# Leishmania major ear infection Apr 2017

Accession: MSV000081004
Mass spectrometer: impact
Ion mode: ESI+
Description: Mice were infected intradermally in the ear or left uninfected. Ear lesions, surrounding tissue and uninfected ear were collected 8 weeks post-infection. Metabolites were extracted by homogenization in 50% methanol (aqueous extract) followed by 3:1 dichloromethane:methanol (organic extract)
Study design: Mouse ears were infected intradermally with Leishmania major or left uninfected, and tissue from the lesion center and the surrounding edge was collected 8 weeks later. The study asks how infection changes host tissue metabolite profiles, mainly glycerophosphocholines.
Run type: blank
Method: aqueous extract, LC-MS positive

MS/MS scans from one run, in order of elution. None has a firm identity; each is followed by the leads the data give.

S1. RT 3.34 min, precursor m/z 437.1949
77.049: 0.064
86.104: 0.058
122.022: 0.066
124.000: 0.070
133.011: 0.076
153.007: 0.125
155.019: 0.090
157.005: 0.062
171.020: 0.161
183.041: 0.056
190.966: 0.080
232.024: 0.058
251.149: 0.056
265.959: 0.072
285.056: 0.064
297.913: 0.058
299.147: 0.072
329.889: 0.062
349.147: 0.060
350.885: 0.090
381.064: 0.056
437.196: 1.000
Ion formula probably C24H30NaO6+. Another ion of the same compound would help confirm this.

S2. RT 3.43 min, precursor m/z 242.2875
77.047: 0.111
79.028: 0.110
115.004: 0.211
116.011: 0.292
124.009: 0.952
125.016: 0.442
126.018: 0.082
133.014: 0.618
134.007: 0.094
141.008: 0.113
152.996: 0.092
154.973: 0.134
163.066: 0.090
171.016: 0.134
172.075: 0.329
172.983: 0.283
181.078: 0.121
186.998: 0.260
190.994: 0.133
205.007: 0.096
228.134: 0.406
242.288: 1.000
No annotation.

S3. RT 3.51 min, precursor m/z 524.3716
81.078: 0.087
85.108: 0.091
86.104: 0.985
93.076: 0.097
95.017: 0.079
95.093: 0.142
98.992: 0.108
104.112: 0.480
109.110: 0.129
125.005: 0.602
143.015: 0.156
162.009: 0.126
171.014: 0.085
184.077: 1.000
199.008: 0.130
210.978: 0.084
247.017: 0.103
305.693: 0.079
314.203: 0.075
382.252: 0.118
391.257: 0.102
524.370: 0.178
Composition C26H55NO7P+; not identified further. Much of the strong signal is not assigned to this ion.

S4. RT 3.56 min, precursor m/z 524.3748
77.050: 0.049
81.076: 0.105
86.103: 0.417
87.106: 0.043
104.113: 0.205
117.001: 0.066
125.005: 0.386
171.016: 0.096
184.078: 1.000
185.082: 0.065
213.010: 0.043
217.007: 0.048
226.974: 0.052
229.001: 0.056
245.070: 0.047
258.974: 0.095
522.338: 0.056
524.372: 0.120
Ion formula probably C26H55NO7P+. Much of the strong signal is not assigned to this ion.

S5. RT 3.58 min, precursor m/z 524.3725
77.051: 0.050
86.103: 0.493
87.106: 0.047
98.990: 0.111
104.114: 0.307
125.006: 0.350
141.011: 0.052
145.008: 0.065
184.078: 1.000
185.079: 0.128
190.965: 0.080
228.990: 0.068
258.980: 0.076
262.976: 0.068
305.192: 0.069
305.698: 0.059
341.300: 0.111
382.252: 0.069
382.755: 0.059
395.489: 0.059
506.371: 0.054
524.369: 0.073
Composition C26H55NO7P+; not identified further. Much of the strong signal is not assigned to this ion.

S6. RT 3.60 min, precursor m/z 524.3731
79.061: 0.062
81.076: 0.056
86.103: 0.451
98.990: 0.091
104.112: 0.303
123.055: 0.069
125.007: 0.187
135.123: 0.046
171.013: 0.090
184.078: 1.000 [C12H10NO+]
190.966: 0.054
197.017: 0.056
198.009: 0.065
232.002: 0.057
244.962: 0.052
247.013: 0.096
269.098: 0.070
314.196: 0.080
382.249: 0.128
383.138: 0.049
423.136: 0.058
522.349: 0.051
Ion formula probably C26H55NO7P+. Class: Glycerophospholipids. Estimated probability 0.86.

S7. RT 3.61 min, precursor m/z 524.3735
86.104: 0.388
95.093: 0.043
98.991: 0.089
104.114: 0.211
125.005: 0.359
175.992: 0.046
184.076: 1.000 [C12H10NO+]
213.008: 0.086
228.989: 0.053
236.993: 0.046
249.010: 0.041
314.195: 0.041
341.315: 0.078
382.242: 0.060
382.760: 0.062
437.245: 0.041
Ion formula probably C26H55NO7P+. Class: Glycerophospholipids. Estimated probability 0.86.

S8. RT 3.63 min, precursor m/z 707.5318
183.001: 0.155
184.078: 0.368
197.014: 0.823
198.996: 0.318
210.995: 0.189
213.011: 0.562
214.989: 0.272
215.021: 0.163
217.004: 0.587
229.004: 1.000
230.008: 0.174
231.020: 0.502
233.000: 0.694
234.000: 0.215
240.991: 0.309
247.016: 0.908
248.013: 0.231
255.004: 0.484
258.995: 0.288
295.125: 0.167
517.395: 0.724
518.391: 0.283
Candidate ion formulas, none certain: C37H76N2O8P+ 0.09.

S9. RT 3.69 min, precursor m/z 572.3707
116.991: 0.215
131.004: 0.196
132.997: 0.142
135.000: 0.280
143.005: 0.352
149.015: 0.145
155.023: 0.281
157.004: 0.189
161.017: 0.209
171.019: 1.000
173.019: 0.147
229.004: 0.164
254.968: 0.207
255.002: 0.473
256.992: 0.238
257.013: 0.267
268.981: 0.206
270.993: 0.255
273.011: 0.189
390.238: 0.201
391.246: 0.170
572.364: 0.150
Composition C30H55NO7P+; not identified further. This scan alone may not settle the call.

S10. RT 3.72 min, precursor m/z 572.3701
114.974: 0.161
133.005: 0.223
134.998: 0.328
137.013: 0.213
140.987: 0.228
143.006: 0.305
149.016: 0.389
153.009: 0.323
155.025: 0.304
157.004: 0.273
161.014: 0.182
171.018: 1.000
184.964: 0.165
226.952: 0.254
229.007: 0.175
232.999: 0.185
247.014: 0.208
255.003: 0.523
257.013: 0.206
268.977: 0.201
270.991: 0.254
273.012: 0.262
Composition C30H55NO7P+; not identified further. This scan alone may not settle the call.

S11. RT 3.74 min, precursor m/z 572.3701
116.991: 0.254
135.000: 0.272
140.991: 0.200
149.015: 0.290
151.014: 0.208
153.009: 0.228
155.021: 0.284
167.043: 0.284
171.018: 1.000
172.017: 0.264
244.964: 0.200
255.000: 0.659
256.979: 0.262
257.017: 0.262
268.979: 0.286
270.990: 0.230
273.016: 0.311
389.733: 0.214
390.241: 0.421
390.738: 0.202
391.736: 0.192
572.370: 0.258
Composition C30H55NO7P+; not identified further. This scan alone may not settle the call.

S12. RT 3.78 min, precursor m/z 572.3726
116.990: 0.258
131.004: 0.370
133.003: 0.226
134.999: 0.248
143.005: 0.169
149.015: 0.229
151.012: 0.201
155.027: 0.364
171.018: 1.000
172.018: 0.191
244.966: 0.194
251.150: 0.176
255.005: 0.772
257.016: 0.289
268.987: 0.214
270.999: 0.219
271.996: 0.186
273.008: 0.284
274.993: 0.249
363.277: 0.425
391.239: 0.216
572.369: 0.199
Composition C30H55NO7P+; not identified further. This scan alone may not settle the call.

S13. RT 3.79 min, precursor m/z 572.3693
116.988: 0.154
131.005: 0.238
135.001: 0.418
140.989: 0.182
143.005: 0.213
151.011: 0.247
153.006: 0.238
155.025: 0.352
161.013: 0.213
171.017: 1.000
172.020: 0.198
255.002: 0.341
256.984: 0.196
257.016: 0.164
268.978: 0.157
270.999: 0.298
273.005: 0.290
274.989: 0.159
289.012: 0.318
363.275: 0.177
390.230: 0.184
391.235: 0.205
Composition C30H55NO7P+; not identified further. This scan alone may not settle the call.

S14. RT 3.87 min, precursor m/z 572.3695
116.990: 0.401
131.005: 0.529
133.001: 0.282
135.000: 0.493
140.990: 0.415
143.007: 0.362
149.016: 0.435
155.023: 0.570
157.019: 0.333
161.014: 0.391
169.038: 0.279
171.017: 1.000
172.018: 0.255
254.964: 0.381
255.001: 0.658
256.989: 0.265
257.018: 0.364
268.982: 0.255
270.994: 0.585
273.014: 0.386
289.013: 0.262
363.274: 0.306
Ion formula probably C30H55NO7P+. This scan alone may not settle the call.

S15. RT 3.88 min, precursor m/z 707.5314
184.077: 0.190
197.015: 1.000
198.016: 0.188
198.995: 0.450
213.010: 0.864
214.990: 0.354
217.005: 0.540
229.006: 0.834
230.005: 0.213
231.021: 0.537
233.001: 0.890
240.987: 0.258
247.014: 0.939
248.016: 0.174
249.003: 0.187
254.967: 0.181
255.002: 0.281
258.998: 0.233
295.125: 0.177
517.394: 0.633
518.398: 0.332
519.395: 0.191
Candidate ion formulas, none certain: C37H76N2O8P+ 0.09.

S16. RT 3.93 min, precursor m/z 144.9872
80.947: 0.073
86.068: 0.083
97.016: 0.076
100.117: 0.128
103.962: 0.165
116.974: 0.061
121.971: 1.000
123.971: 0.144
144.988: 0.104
Likely inorganic or metal-containing ion. Estimated probability 0.80.

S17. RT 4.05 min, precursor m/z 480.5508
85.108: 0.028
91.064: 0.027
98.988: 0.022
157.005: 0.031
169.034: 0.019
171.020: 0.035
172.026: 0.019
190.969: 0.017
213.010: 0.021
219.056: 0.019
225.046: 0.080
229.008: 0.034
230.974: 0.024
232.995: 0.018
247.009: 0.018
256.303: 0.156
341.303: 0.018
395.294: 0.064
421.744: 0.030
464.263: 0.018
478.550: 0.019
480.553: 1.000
Ion formula probably C33H70N+.

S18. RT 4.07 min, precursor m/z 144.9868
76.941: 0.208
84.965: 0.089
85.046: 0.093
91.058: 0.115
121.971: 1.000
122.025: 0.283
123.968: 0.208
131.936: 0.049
Likely inorganic or metal-containing ion. Estimated probability 0.80.

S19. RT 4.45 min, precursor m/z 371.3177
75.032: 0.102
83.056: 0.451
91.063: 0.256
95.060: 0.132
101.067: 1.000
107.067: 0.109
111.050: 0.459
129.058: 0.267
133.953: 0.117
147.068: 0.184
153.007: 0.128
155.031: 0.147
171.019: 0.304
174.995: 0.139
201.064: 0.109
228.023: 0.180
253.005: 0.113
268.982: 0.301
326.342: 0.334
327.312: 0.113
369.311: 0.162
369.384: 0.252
Ion formula probably C22H43O4+. The call may need more than this one scan. Much of the strong signal is not assigned to this ion.

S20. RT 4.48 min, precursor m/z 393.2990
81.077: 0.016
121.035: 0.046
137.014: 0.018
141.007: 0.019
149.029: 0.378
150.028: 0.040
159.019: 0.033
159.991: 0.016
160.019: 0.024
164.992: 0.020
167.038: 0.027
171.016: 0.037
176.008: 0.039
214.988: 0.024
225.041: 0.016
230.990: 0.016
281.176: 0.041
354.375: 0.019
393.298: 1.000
Ion formula probably C22H42NaO4+. The call may need more than this one scan.

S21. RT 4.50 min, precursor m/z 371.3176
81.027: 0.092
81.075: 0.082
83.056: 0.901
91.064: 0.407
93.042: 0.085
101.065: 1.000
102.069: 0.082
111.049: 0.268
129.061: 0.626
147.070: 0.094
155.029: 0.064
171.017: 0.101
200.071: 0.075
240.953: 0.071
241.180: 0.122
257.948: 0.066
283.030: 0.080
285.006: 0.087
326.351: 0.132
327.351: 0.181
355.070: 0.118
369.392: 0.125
Ion formula probably C22H43O4+. The call may need more than this one scan. Much of the strong signal is not assigned to this ion.

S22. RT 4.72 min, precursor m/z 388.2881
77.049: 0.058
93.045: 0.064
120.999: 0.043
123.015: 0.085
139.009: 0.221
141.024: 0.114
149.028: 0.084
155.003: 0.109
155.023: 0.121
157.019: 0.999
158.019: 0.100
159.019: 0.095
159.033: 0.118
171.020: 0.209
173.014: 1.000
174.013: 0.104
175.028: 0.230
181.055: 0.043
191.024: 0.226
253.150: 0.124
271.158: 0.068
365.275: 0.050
Candidate ion formulas, none certain: C21H42NO3S+ 0.27.
